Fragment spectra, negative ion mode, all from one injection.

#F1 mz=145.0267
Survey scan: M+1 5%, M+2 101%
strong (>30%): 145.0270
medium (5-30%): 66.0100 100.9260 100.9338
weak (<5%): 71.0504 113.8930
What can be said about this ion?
Ion formula C5HN6-; adduct and structure open. A better scan would help confirm this. Retention time: 6.5 min. Energy setting: 40.

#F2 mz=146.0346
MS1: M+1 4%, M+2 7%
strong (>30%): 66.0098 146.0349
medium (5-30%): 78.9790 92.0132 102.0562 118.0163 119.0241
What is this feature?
Neutral losses: HCN to 119.0241. Retention time: 6.5 min. Energy setting: 40.

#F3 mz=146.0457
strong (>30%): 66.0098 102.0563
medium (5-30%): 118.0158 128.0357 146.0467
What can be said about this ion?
Ion formula C5H8NO4-; adduct and structure open. The spectrum may be mixed. Retention time: 6.5 min. Energy setting: 50.

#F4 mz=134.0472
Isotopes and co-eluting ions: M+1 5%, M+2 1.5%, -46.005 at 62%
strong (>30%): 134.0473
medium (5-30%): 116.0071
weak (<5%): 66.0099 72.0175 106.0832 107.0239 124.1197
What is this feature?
Ion formula C5H4N5-; adduct and structure open. Retention time: 6.5 min. Energy setting: 10.

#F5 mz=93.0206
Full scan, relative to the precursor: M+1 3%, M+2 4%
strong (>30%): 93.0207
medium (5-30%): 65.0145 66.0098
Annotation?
Ion C3HN4-, likely [M-H]- of C3H2N4; structure open. Retention time: 6.5 min. Energy setting: 40.

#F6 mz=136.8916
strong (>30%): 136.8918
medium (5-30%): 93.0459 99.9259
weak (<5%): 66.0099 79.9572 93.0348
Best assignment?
No annotation. Retention time: 6.5 min. Energy setting: 40.

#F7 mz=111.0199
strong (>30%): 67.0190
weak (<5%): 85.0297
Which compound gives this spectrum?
Ion C4H3N2O2-, likely [M-H]- of C4H4N2O2; structure open. The spectrum may be mixed. Retention time: 6.5 min. Energy setting: 30.

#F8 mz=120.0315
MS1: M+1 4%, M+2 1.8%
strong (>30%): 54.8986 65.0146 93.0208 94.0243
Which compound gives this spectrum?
Ion C4H2N5-, likely [M-H]- of C4H3N5; structure open. (p = 0.88). Retention time: 6.5 min. Energy setting: 40.
Peak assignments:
  65.0146 C3HN2- loss of CHN3

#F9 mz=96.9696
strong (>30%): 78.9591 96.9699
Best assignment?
Likely inorganic or metal-containing ion. (p = 0.65). Retention time: 6.5 min. Energy setting: 30.

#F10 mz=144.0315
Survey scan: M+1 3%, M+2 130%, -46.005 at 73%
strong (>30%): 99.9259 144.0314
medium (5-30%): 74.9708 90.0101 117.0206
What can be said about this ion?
Tentative composition C6H2N5-. Retention time: 6.5 min. Energy setting: 40.

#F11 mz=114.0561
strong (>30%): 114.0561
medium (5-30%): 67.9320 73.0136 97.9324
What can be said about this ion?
Tentative composition C5H8NO2-. Retention time: 6.5 min. Energy setting: 40.

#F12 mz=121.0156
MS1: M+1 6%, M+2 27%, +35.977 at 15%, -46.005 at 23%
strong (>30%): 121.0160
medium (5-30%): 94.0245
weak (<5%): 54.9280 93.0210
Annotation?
Tentative composition C4HN4O-. A better scan would help confirm this. Retention time: 6.5 min. Energy setting: 40.

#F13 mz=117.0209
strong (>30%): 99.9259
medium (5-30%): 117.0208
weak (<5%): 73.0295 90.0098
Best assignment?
Ion formula C5HN4-; adduct and structure open. Possibly formed in the source. The spectrum may be mixed. Retention time: 6.6 min. Energy setting: 40.

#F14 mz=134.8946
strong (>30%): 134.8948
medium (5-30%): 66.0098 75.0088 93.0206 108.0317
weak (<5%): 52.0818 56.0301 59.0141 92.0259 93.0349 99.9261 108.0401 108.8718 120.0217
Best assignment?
No annotation. Retention time: 6.6 min. Energy setting: 40.

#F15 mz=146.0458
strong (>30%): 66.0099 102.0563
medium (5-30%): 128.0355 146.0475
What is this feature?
Ion formula C5H8NO4-; adduct and structure open. (p = 1.00) The spectrum may be mixed. Retention time: 6.6 min. Energy setting: 50.
Peak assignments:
  146.0475 C5H8NO4- (precursor)
  128.0355 C5H6NO3- loss of H2O
  102.0563 C4H8NO2- loss of CO2

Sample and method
MS platform: Thermo Orbitrap Exploris 120
Run type: pooled QC
Sample metadata: chromatography: HILIC; Premier ZHILIC column (2.1 × 100 mm, 1.7 μm); material: Colon
Data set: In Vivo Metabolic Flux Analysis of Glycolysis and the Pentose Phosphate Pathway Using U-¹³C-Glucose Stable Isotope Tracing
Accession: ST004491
